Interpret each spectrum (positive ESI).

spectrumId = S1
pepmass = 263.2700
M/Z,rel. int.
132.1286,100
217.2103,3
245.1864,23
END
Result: Tentative composition C14H35N2O2+. This scan alone may not settle the call. Some main peaks are unassigned, so the spectrum may be mixed. Eluted at 11.2 min.

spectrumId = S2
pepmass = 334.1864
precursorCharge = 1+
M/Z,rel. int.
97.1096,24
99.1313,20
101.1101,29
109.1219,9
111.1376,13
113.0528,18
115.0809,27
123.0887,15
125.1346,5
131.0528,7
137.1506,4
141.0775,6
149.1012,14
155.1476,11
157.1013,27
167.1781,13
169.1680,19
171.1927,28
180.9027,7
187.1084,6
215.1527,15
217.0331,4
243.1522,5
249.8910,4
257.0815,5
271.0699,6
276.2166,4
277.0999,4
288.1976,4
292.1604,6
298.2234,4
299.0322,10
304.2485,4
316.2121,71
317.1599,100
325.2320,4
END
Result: Ion formula C15H28NO7+; adduct and structure open. This scan alone may not settle the call. Eluted at 11.5 min.

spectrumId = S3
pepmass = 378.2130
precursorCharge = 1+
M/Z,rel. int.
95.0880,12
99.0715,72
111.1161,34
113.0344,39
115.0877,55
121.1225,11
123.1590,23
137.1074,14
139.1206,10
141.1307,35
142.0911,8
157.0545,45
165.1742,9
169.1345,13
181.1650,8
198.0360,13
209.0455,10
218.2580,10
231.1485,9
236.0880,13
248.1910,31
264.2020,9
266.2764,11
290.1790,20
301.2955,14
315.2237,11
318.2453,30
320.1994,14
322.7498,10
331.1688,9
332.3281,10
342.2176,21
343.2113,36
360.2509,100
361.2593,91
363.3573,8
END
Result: By mass alone: 169.1345 C9H17N2O+, 137.1074 C8H13N2+, 113.0344 C4H5N2O2+. Eluted at 11.3 min.

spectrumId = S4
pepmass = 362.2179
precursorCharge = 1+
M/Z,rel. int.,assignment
95.0852,16,C7H11+
97.0648,68,C6H9O+
99.0439,100,C5H7O2+
101.0595,42,C5H9O2+
109.1007,17,C8H13+
111.0803,19,C7H11O+
113.0599,54,C6H9O2+
115.0755,29,C6H11O2+
121.0999,12,
123.0803,37,C8H11O+
132.1385,13,
157.0856,21,C8H13O3+
199.8543,11,
298.9854,9,
298.9980,9,
END
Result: C17H32NO7+; most likely C17H28O7 as [M+NH4]+. No structure assigned. Eluted at 11.3 min.

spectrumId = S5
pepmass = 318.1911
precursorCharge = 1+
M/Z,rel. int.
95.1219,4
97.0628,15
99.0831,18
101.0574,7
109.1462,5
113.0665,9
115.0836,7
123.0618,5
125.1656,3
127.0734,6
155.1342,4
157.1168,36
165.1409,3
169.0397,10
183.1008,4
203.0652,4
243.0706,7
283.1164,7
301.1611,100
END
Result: Tentative composition C15H28NO6+. This scan alone may not settle the call. Eluted at 11.2 min.

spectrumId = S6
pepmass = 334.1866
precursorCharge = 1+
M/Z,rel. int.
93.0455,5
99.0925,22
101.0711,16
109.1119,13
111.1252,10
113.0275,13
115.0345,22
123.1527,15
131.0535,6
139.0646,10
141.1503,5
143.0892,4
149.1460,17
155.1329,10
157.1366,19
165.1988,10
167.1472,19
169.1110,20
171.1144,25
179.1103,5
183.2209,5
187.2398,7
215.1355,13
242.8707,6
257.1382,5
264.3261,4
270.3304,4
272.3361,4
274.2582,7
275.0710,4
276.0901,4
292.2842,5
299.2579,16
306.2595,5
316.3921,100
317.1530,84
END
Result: By mass alone: 101.0711 C4H9N2O+, 99.0925 C5H11N2+. Eluted at 11.1 min.

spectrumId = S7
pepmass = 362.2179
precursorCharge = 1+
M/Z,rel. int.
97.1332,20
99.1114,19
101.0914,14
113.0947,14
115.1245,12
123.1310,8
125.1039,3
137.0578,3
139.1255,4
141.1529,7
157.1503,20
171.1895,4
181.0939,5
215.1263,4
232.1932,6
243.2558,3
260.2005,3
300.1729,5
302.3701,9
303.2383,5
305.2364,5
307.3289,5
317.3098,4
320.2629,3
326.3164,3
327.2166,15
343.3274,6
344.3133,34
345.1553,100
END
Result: Tentative composition C17H32NO7+. This scan alone may not settle the call. Eluted at 11.2 min.

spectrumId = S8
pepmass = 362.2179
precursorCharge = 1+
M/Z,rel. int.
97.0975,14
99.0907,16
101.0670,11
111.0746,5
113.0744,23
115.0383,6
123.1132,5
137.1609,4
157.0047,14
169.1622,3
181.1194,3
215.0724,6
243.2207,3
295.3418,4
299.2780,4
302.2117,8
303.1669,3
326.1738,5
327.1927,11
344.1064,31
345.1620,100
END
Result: Ion formula C17H32NO7+; adduct and structure open. This scan alone may not settle the call. Eluted at 11.3 min.

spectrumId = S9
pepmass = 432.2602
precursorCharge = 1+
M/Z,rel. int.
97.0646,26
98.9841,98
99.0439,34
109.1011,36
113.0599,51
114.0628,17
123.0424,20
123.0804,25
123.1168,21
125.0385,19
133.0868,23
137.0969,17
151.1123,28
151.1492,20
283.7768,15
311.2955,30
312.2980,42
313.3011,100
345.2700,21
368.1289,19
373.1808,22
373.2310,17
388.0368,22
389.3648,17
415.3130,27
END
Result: By mass alone: 151.1123 C10H15O+, 137.0969 C9H13O+, 133.0868 C6H13O3+, 123.1168 C9H15+, 113.0599 C6H9O2+, 109.1011 C8H13+. Often a marker: 133.0868 (polyethylene glycol unit); isomers are possible. Eluted at 11.3 min.

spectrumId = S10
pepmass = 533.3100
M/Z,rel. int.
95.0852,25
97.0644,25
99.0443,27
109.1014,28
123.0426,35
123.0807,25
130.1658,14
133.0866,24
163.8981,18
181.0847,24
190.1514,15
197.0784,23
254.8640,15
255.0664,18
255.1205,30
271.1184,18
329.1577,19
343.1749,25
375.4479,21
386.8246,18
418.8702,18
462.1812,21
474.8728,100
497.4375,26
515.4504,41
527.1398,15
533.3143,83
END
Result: Tentative composition C30H45O8+. This scan alone may not settle the call. Eluted at 11.4 min.

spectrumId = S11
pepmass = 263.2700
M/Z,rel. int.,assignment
104.9923,12,
123.0807,3,
132.1385,100,C7H18NO+
245.1171,4,
245.1537,8,
245.2265,4,
END
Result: Tentative composition C14H35N2O2+. Eluted at 11.2 min.

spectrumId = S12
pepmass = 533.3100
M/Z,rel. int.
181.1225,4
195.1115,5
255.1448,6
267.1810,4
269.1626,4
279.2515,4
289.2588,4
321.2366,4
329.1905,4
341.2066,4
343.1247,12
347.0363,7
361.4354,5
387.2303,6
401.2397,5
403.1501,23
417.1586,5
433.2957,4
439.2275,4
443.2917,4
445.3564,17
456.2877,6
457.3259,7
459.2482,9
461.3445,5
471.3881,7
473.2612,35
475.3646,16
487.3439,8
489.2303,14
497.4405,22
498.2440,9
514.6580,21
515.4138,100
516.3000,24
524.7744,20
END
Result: Tentative composition C28H46NaO8+. This scan alone may not settle the call. Eluted at 11.4 min.

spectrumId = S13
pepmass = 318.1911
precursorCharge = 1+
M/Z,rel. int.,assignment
95.0849,4,
97.0647,45,C6H9O+
99.0440,100,C5H7O2+
101.0596,15,C5H9O2+
109.0652,4,C7H9O+
109.1011,7,C8H13+
111.0444,4,
111.0806,5,C7H11O+
113.0596,12,C6H9O2+
115.0754,34,C6H11O2+
123.0808,6,C8H11O+
125.0600,5,C7H9O2+
125.0960,3,
127.0746,4,
137.0964,5,C9H13O+
141.0910,7,C8H13O2+
145.0501,6,C6H9O4+
153.0909,3,
157.0861,43,C8H13O3+
165.0920,3,
169.0858,4,C9H13O3+
257.9948,4,
300.1954,3,
END
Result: C15H28NO6+; most likely C15H24O6 as [M+NH4]+. No structure assigned. Eluted at 11.2 min.
Chance of each structure for C15H24O6 [M+NH4]+: CC=COC1C(C2COC(C)(C)O2)OC2OC(C)(C)OC21 11%; other 89%

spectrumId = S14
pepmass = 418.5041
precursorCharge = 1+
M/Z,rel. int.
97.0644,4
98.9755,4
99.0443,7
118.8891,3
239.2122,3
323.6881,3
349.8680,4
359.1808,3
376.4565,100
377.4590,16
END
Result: Neutral losses: C3H6 to 376.4565. By mass alone: 99.0443 C5H7O2+. Eluted at 11.4 min.

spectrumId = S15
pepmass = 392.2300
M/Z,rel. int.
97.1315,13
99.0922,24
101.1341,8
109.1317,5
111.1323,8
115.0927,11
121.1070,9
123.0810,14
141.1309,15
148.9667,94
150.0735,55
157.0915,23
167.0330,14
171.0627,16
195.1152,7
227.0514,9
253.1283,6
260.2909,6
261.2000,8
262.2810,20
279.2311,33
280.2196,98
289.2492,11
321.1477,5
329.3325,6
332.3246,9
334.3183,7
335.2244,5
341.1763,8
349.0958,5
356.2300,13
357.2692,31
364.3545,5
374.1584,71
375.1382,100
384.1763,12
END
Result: By mass alone: 123.0810 C8H11O+, 99.0922 C5H11N2+. Eluted at 11.3 min.

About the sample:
Organism or sample type: Homo sapiens
Instrument: LTQ Velos ETD
Sample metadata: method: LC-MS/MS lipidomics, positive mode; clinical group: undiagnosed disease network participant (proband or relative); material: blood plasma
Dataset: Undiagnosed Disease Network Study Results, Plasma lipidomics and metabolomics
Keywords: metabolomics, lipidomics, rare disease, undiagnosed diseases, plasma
